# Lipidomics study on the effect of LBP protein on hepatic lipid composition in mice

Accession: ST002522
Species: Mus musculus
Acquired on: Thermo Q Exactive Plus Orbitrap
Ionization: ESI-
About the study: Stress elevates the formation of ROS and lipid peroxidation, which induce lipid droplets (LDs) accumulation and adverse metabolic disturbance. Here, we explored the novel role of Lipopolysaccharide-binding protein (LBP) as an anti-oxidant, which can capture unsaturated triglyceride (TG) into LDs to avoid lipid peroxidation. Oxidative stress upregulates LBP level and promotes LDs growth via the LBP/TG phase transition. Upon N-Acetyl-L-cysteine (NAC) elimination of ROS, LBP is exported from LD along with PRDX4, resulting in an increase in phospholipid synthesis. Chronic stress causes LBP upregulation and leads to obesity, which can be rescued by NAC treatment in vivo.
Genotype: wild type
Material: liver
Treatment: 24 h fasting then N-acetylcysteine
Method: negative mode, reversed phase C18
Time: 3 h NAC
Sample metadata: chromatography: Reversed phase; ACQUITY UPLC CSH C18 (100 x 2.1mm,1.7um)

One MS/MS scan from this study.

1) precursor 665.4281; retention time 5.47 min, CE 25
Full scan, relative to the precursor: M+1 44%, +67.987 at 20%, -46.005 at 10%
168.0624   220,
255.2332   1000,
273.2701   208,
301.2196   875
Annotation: Best ion formula, uncertain: C37H61O10-. This scan alone may not settle the call.
